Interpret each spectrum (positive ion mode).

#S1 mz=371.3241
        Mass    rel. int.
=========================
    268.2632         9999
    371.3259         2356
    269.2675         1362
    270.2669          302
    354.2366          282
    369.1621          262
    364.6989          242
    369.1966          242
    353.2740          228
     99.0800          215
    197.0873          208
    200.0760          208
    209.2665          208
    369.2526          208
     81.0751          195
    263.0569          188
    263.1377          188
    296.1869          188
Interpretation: Best ion formula, uncertain: C21H43N2O3+. A better scan would help confirm this. Confidence 0.90. RT = 316 s.
Peaks: 268.2632 = C17H34NO+ | 371.3259 = C21H43N2O3+ (precursor)

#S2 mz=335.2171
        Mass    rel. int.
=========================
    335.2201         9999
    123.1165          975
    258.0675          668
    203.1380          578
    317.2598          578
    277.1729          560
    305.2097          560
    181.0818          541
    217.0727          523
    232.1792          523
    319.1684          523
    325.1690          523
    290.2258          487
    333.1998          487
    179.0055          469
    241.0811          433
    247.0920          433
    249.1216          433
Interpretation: Best ion formula, uncertain: C18H32NaO4+. Another ion of the same compound would help confirm this. RT = 315 s

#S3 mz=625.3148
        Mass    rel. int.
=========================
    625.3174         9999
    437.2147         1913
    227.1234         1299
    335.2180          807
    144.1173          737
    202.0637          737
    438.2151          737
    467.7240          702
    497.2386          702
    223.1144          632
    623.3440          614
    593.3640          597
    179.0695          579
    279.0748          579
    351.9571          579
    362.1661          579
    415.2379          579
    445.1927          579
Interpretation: Best ion formula, uncertain: C30H50NaO12+. RT = 315 s.
Peaks: 223.1144 = C16H15O+ | 227.1234 = C10H20NaO4+ | 625.3174 = C30H50NaO12+ (precursor)

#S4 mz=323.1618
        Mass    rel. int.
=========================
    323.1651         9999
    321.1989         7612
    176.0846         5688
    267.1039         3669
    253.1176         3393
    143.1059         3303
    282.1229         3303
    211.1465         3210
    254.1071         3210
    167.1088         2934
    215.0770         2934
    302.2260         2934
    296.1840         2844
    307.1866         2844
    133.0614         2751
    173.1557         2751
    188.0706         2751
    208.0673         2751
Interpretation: Fragments with one fitting formula: 173.1557 C10H21O2+. RT = 318 s

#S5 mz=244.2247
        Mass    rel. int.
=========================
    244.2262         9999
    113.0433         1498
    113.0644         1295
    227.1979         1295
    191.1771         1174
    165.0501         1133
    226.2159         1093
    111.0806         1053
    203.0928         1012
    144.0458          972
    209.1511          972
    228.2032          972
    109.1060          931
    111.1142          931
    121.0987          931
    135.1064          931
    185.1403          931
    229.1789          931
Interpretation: Best ion formula, uncertain: C14H30NO2+. A better scan would help confirm this. RT = 320 s

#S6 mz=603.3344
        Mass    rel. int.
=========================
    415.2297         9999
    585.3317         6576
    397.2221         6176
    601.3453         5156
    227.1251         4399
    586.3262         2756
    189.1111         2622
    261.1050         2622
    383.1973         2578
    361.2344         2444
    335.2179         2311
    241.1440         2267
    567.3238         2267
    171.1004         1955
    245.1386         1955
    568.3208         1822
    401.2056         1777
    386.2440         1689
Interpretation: Best ion formula, uncertain: C30H51O12+. RT = 315 s.
Peaks: 171.1004 = C9H15O3+ | 189.1111 = C9H17O4+ | 241.1440 = C13H21O4+ | 245.1386 = C12H21O5+ | 335.2179 = C20H31O4+ | 361.2344 = C22H33O4+ | 397.2221 = C21H33O7+ | 401.2056 = C16H33O11+ | 415.2297 = C21H35O8+ | 585.3317 = C30H49O11+

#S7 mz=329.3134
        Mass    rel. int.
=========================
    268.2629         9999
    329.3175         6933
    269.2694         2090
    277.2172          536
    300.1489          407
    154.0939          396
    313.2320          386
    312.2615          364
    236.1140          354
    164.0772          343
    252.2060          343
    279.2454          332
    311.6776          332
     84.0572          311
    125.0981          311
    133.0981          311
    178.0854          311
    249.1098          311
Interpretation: Likely formula C19H40N2O2 ([M+H]+, ion C19H41N2O2+). A better scan would help confirm this. Confidence 0.84. RT = 317 s.
Ranked candidates for C19H40N2O2 [M+H]+: N,N-dimethyl-3-(tetradecanoylamino)propan-1-amine oxide, CCCCCCCCCCCCCC(=O)NCCC[N+](C)(C)[O-]: 33% | 6-(2-hydroxyethylamino)-N-undecylhexanamide, CCCCCCCCCCCNC(=O)CCCCCNCCO: 3% | other: 64%
Peaks: 268.2629 = C17H34NO+ | 329.3175 = C19H41N2O2+ (precursor)

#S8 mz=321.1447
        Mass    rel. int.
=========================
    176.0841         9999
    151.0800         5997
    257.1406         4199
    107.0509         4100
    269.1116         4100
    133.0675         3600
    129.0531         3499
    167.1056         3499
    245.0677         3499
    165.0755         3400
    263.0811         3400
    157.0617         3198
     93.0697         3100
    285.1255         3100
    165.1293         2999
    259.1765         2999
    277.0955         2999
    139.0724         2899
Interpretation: Precursor loses 2 H2O to 285.1255. Fragments with one fitting formula: 165.1293 C11H17O+. RT = 315 s

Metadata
Sample origin: Homo sapiens
Acquired on: maXis
Time: Week 4
Clinical group: healthy
Method: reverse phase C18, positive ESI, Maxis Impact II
Material: skin swab, lower back
Title: Lululemon clothes study
